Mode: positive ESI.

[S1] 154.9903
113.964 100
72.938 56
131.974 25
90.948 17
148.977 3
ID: Reads as inorganic or metal-containing ion. RT = 3.2 min

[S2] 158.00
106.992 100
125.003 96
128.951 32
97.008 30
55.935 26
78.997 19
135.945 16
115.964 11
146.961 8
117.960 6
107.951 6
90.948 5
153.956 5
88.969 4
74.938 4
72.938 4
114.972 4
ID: Reads as inorganic or metal-containing ion. RT = 3.1 min

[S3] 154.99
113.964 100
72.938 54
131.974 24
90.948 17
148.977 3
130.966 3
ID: Reads as inorganic or metal-containing ion. RT = 3.1 min

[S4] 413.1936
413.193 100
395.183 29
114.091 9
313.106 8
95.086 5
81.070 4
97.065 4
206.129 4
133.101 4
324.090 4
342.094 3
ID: Low-mass fragments fit 133.101 C10H13+, 114.091 C6H12NO+, 97.065 C6H9O+, 95.086 C7H11+, 81.070 C6H9+. No formula scored well. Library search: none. RT = 3.1 min

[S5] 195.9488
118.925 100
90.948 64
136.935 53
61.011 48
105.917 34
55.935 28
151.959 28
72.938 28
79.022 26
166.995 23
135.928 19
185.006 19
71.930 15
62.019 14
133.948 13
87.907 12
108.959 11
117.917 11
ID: Reads as inorganic or metal-containing ion. RT = 3.1 min

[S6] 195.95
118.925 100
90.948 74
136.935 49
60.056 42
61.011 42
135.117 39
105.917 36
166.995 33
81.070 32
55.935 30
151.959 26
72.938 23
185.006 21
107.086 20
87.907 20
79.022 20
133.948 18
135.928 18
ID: Likely iron adduct ion: FeC4H4N4S+. A better scan would help confirm this. RT = 3.2 min

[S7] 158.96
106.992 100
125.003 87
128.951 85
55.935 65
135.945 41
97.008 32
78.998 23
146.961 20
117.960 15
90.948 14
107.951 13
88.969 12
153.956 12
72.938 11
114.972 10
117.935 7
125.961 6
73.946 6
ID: Reads as inorganic or metal-containing ion. RT = 3.1 min

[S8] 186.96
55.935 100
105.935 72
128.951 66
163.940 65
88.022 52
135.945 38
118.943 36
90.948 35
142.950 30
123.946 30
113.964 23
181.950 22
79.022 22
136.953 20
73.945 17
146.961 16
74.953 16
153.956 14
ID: Reads as inorganic or metal-containing ion. RT = 3.1 min

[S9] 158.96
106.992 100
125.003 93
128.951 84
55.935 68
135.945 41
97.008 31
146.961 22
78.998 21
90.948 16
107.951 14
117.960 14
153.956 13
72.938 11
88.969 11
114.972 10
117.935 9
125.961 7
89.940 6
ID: Reads as inorganic or metal-containing ion. RT = 3.0 min

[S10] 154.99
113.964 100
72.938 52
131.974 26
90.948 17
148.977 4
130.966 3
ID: Reads as inorganic or metal-containing ion. RT = 3.0 min

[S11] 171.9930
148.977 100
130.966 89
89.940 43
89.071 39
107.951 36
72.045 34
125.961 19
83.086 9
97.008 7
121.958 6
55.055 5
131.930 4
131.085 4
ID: Reads as inorganic or metal-containing ion. RT = 3.0 min

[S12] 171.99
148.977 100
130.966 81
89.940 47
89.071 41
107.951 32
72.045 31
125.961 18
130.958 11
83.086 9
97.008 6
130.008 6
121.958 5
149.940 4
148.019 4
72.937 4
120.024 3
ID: Reads as inorganic or metal-containing ion. RT = 3.1 min

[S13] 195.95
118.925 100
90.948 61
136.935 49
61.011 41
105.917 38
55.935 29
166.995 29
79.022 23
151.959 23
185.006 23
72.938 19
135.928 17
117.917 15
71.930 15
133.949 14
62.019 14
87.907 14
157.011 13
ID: Reads as inorganic or metal-containing ion. RT = 3.0 min

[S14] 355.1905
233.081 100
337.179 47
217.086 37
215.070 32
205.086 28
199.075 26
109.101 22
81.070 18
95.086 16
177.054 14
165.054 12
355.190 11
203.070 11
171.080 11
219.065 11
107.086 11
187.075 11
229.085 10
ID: Low-mass fragments fit 109.101 C8H13+, 107.086 C8H11+, 95.086 C7H11+, 81.070 C6H9+. No formula scored well. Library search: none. RT = 3.1 min

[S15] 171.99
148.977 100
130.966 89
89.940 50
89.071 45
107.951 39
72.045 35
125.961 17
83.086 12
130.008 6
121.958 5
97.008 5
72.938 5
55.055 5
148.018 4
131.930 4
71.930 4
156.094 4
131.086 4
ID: Reads as inorganic or metal-containing ion. RT = 3.0 min

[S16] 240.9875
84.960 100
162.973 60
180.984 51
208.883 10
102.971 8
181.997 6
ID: Reads as inorganic or metal-containing ion. RT = 3.1 min

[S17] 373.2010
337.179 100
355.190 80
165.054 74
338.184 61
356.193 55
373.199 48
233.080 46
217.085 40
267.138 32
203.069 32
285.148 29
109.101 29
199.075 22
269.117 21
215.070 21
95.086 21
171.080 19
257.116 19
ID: Low-mass fragments fit 109.101 C8H13+, 95.086 C7H11+. No formula scored well. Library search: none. RT = 3.1 min

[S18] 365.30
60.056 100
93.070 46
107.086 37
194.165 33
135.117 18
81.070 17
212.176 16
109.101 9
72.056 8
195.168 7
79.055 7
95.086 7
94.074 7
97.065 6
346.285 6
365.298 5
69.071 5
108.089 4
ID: Tentative composition C21H38N3O2+. What was isolated is the M+1 isotope of that ion. RT = 3.1 min

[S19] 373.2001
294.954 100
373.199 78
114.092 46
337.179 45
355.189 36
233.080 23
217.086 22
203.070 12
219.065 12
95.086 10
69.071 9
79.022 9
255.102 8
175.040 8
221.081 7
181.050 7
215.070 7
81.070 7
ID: Low-mass fragments fit 114.092 C6H12NO+, 95.086 C7H11+, 81.070 C6H9+, 69.071 C5H9+. No formula scored well. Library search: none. RT = 3.1 min

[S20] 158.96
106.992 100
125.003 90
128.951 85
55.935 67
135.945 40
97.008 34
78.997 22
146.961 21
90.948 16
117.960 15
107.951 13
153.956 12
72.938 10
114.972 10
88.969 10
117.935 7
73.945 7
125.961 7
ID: Reads as inorganic or metal-containing ion. RT = 3.1 min

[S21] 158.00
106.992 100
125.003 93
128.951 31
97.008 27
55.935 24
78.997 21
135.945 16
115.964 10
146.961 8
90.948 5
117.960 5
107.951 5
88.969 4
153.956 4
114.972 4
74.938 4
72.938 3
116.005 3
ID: Reads as inorganic or metal-containing ion. RT = 3.1 min

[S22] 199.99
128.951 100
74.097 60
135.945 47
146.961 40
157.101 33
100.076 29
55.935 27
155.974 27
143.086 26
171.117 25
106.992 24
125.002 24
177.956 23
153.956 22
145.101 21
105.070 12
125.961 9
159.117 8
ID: Likely iron adduct ion: FeC4H13O3Cl+. RT = 3.1 min

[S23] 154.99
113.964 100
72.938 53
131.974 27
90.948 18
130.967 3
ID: Reads as inorganic or metal-containing ion. RT = 3.0 min

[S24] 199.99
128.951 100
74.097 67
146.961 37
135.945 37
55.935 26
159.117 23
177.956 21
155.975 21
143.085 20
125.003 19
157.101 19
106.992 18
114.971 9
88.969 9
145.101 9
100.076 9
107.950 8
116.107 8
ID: Likely iron adduct ion: FeC4H13O3Cl+. RT = 3.1 min

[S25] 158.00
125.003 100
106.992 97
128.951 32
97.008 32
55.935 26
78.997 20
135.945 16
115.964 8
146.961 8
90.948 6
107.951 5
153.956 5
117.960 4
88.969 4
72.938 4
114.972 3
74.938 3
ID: Reads as inorganic or metal-containing ion. RT = 3.0 min

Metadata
Sample origin: Euphorbiaceae
Mass spectrometer: Q-Exactive Plus
Preparation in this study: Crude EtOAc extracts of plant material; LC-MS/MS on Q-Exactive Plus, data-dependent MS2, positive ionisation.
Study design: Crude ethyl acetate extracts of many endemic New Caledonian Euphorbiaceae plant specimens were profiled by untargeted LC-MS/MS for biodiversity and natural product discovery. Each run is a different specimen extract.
Setting: New Caledonia
Material: plant crude extract
Method: Q-Exactive Plus, ddMS2, positive mode
Extract: ethyl acetate
Study: New Caledonian Euphorbiaceae part2
MassIVE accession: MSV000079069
